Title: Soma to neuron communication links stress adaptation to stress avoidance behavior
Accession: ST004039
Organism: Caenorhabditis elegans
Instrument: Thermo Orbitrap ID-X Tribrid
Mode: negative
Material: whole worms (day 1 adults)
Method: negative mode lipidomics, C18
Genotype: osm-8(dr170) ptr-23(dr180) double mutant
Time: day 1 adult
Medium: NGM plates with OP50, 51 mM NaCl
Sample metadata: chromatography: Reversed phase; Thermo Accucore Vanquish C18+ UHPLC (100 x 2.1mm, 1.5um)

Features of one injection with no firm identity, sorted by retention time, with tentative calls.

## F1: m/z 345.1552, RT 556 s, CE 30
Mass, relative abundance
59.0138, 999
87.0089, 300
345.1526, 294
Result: Composition C16H25O8-; not identified further. This scan alone may not settle the call. The spectrum may be mixed.
Peaks: 345.1526: C16H25O8- precursor; 87.0089: C3H3O3-; 59.0138: C2H3O2-

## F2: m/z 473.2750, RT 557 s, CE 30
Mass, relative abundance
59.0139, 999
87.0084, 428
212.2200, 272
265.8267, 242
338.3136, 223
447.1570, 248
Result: Candidate ion formulas, none certain: C24H41O9- (45% of fragment height). Under C24H41O9-: assigned ions: 87.0084 C3H3O3-, 59.0139 C2H3O2-. The spectrum may be mixed.

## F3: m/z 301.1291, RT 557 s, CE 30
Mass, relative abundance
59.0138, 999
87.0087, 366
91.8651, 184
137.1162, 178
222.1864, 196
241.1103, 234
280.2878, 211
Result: Best ion formula, uncertain: C14H21O7-. The spectrum may be mixed.
Peaks: 87.0087: C3H3O3-; 59.0138: C2H3O2-

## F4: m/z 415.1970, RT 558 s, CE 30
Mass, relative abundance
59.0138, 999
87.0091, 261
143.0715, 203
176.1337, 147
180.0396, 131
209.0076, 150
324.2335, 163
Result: Best ion formula, uncertain: C20H31O9-. The spectrum may be mixed.
Peaks: 143.0715: C7H11O3-; 87.0091: C3H3O3-; 59.0138: C2H3O2-

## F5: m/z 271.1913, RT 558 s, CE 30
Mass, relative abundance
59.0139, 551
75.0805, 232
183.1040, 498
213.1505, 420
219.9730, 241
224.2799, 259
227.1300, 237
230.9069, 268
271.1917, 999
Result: Best ion formula, uncertain: C15H27O4-. The spectrum may be mixed.

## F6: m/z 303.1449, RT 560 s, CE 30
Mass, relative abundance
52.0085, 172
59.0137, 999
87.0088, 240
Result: Best ion formula, uncertain: C14H23O7-. The spectrum may be mixed.
Peaks: 87.0088: C3H3O3-; 59.0137: C2H3O2-

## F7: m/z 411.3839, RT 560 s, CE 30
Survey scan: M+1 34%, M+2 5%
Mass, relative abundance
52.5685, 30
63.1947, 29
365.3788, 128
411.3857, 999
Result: Composition C26H51O3-; not identified further. This scan alone may not settle the call.
Peaks: 411.3857: C26H51O3- precursor; 365.3788: C25H49O- loss of CH2O2

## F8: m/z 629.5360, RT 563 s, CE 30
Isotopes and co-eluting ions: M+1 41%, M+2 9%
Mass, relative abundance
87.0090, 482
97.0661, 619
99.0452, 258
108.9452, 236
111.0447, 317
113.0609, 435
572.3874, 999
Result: Unassigned.

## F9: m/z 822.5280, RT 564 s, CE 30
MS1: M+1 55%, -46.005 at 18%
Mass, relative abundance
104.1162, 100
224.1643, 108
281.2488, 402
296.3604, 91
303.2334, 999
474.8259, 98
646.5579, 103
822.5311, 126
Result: Best ion formula, uncertain: C45H77NO10P-. Likely class: Glycerophospholipids.
Peaks: 822.5311: C45H77NO10P- precursor; 646.5579: C44H72NO2- loss of CH5O8P; 303.2334: C20H31O2-; 281.2488: C18H33O2-

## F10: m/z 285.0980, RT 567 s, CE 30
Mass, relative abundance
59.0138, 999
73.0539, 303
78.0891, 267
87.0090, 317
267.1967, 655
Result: Best ion formula, uncertain: C13H17O7-. The spectrum may be mixed.
Peaks: 87.0090: C3H3O3- loss of C10H14O4; 59.0138: C2H3O2-

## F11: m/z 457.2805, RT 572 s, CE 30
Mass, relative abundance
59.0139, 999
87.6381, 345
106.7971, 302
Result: Composition C24H41O8-; not identified further. This scan alone may not settle the call. The spectrum may be mixed.
Peaks: 59.0139: C2H3O2-

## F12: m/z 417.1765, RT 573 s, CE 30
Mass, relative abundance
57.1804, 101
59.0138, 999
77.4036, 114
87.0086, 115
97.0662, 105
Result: Composition C19H29O10-; not identified further. This scan alone may not settle the call. The spectrum may be mixed.
Peaks: 97.0662: C6H9O-; 87.0086: C3H3O3-; 59.0138: C2H3O2-

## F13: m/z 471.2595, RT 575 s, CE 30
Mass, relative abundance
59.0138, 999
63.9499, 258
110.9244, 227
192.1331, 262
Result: Best ion formula, uncertain: C24H39O9-. This ion alone may not settle the call. The spectrum may be mixed.
Peaks: 59.0138: C2H3O2-

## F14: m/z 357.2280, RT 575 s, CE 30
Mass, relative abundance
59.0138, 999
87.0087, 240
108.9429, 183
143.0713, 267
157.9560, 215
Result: Best ion formula, uncertain: C19H33O6-. The spectrum may be mixed.
Peaks: 143.0713: C7H11O3-; 87.0087: C3H3O3-; 59.0138: C2H3O2-

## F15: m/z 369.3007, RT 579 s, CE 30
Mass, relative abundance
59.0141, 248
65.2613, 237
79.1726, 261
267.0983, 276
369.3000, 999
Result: Composition C22H41O4-; not identified further. This scan alone may not settle the call. The spectrum may be mixed.
